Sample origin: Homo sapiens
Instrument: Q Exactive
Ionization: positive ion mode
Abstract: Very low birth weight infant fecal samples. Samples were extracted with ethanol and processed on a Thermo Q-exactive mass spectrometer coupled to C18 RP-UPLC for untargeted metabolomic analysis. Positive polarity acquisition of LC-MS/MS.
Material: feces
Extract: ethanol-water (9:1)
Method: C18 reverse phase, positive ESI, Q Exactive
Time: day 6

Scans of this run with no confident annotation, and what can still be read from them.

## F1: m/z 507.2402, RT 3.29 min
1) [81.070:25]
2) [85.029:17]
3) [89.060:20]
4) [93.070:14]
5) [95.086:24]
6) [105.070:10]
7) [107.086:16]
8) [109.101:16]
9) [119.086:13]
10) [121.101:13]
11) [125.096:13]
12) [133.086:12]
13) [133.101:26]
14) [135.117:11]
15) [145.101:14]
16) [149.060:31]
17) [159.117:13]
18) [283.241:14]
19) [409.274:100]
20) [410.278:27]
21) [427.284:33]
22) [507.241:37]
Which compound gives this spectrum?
Neutral losses: SO3 to 427.284. Low-mass fragments fit 133.101 C10H13+, 95.086 C7H11+, 89.060 C4H9O2+, 85.029 C4H5O2+, 81.070 C6H9+. Commonly read as 89.060 (polyethylene glycol unit), though other structures fit. Ranked ion formulas (unconfirmed): C27H39O7S+ 0.13; C25H40NaO7S+ 0.08.

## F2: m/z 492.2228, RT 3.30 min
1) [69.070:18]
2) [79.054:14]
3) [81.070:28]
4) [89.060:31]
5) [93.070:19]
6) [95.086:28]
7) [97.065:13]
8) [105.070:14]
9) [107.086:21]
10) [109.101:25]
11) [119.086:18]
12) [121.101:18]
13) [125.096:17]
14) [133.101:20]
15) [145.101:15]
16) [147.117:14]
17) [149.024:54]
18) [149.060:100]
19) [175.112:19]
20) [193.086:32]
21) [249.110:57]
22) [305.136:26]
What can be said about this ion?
Likely formula C25H30O9 ([M+NH4]+, ion C25H34NO9+). This scan alone may not settle the call. Estimated probability 0.76.

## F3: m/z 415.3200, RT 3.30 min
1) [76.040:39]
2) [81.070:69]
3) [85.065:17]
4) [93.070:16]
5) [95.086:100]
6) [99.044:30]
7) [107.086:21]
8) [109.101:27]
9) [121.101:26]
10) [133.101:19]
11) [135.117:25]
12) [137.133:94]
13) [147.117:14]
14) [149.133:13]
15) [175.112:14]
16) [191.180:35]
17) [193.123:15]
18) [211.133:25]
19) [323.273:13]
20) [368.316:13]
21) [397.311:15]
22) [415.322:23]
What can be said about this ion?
Neutral losses: H2O to 397.311. Likely formula C27H42O3 ([M+H]+, ion C27H43O3+). Estimated probability 0.77.

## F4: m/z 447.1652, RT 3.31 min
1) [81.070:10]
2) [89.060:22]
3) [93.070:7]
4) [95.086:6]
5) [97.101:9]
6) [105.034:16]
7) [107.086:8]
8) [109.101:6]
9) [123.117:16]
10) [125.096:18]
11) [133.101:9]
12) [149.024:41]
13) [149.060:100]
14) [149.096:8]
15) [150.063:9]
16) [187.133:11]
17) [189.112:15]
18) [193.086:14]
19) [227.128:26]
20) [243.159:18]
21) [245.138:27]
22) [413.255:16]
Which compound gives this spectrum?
Ion formula probably C23H27O9+. Estimated probability 0.60.

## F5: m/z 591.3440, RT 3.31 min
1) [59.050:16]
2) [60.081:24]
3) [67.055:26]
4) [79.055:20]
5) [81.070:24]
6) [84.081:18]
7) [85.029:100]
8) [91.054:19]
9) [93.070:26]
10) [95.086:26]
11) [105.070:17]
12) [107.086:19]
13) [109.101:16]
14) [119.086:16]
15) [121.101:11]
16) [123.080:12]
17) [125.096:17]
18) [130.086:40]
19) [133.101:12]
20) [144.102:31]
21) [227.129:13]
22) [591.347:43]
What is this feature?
Low-mass fragments fit 95.086 C7H11+, 93.070 C7H9+, 85.029 C4H5O2+, 67.055 C5H7+, 60.081 C3H10N+. Commonly read as 85.029 (the acylcarnitine marker), though other structures fit.

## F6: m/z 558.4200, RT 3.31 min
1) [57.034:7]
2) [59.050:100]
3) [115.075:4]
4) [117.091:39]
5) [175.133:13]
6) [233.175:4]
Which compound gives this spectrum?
[M+NH4]+ of C27H56O10, probably PPG (9), CC(O)COC(C)COC(C)COC(C)COC(C)COC(C)COC(C)COC(C)COC(C)CO. Estimated probability 0.90.
Chance of each structure for C27H56O10 [M+NH4]+: PPG (9), CC(O)COC(C)COC(C)COC(C)COC(C)COC(C)COC(C)COC(C)COC(C)CO, p=0.90 | other, p=0.10

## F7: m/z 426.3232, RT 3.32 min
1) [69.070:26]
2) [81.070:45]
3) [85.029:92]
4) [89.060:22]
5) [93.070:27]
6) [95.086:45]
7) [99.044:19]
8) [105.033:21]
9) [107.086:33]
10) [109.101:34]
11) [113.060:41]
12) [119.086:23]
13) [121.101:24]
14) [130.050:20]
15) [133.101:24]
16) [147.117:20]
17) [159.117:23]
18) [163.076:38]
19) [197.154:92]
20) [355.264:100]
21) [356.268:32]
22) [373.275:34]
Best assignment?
Ion formula C24H44NO5+; adduct and structure open. Class: Steroids and steroid derivatives. This scan alone may not settle the call. Estimated probability 0.92.

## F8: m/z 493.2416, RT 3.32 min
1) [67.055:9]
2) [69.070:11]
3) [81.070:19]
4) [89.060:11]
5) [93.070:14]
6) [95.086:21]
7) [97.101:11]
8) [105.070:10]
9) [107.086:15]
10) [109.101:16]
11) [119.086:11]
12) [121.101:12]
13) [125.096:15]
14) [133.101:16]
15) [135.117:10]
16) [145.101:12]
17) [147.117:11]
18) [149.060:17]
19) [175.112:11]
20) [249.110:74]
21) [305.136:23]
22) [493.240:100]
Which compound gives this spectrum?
Likely formula C24H38O9 ([M+Na]+, ion C24H38NaO9+). Estimated probability 0.79.
